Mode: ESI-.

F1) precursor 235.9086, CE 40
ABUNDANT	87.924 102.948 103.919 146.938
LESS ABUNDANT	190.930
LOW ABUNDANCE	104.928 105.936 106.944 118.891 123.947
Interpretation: Likely inorganic or metal-containing ion. The spectrum may be mixed. Elutes at 62 s.

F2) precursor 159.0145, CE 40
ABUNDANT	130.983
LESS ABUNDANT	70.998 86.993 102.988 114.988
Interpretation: Probably not a sample metabolite as such: magnesium adduct ion, MgC4H7O5-. The spectrum may be mixed. Elutes at 67 s.

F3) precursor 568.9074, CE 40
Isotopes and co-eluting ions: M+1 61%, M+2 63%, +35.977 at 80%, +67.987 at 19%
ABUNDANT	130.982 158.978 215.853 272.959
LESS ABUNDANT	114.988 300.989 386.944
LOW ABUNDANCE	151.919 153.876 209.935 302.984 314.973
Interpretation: Likely inorganic or metal-containing ion. Elutes at 70 s.

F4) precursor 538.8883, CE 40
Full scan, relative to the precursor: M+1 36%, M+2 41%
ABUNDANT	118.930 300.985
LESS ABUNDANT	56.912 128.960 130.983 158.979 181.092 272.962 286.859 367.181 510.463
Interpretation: Likely inorganic or metal-containing ion. Elutes at 72 s.

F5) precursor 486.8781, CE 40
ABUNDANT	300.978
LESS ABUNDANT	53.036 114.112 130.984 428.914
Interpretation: Likely inorganic or metal-containing ion. Elutes at 72 s.

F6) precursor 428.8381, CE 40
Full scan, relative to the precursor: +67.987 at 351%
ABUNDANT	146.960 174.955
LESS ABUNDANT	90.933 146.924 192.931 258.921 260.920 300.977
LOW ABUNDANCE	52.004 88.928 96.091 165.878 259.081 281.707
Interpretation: Likely inorganic or metal-containing ion. Elutes at 73 s.

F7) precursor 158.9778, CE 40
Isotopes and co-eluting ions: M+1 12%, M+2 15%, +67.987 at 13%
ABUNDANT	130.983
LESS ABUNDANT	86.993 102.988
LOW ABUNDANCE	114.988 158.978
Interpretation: Probably not a sample metabolite as such: magnesium adduct ion, MgC3H3O6-. Elutes at 65 s.

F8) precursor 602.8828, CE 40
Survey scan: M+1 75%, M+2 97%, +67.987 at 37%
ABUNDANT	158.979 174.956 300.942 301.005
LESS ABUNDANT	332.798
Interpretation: Likely inorganic or metal-containing ion. Elutes at 70 s.

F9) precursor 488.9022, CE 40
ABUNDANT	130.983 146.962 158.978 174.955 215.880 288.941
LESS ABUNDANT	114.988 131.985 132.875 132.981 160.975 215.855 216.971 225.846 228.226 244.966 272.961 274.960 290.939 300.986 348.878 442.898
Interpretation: Likely inorganic or metal-containing ion. The spectrum may be mixed. Elutes at 71 s.

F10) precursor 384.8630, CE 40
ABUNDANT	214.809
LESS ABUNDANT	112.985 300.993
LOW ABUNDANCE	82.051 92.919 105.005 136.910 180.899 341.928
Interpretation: Likely inorganic or metal-containing ion. The spectrum may be mixed. Elutes at 59 s.

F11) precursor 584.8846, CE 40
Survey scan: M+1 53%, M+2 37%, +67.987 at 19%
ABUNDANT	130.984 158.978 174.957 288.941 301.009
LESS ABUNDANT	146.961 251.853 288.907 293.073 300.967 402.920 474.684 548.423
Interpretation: Likely inorganic or metal-containing ion. Elutes at 70 s.

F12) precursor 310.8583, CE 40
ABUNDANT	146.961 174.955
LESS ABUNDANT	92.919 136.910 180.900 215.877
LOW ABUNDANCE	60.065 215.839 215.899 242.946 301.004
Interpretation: Likely inorganic or metal-containing ion. The spectrum may be mixed. Elutes at 61 s.

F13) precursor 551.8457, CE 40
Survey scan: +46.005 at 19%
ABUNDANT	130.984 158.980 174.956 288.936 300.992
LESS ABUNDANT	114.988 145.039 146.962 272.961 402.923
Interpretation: Likely inorganic or metal-containing ion. Elutes at 70 s.

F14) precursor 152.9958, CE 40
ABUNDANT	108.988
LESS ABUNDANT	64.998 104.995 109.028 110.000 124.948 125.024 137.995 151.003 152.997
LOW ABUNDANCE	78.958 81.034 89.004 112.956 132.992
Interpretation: Formula: undetermined. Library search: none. The spectrum may be mixed. Elutes at 65 s.

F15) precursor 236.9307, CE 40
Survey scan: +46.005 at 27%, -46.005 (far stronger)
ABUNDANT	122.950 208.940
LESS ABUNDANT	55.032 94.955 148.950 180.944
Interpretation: Likely inorganic or metal-containing ion. Elutes at 66 s.

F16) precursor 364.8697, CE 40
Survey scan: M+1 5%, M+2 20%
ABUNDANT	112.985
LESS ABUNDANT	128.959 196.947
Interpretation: Likely inorganic or metal-containing ion. Elutes at 73 s.

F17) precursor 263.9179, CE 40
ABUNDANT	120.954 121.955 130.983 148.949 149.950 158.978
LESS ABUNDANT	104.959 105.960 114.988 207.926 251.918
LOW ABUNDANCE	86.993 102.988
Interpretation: Likely inorganic or metal-containing ion. The spectrum may be mixed. Elutes at 68 s.

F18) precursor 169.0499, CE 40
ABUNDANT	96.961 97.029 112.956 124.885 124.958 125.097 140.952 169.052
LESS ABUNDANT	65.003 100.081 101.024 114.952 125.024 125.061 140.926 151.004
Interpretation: Formula: undetermined. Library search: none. The spectrum may be mixed. Elutes at 57 s.

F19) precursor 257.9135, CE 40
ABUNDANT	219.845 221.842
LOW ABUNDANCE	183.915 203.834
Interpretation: Likely inorganic or metal-containing ion. The spectrum may be mixed. Elutes at 66 s.

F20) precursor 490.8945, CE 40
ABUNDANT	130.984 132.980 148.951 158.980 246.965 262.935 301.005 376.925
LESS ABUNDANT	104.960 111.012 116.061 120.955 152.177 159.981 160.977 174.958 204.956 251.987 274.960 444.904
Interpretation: Likely inorganic or metal-containing ion. Elutes at 71 s.

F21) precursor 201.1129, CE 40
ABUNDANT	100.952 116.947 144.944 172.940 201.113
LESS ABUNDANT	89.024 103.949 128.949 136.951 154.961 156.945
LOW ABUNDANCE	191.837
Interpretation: Likely inorganic or metal-containing ion. The spectrum may be mixed. Elutes at 62 s.

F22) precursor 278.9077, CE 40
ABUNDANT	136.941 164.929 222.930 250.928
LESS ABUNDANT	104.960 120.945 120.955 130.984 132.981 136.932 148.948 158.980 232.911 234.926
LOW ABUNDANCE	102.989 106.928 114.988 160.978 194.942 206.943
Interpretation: Likely inorganic or metal-containing ion. The spectrum may be mixed. Elutes at 66 s.

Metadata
Organism or sample type: Triticum aestivum
Mass spectrometer: Thermo Q Exactive HF-X Orbitrap
Sample: extract: 80% methanol; material: grain; strain: Zhoumai 22; method: negative polarity, C18; chromatography: Reversed phase; Thermo Hypersil GOLD C18 (100 x 2.1mm, 1.9um); sample source: wheat grains
Data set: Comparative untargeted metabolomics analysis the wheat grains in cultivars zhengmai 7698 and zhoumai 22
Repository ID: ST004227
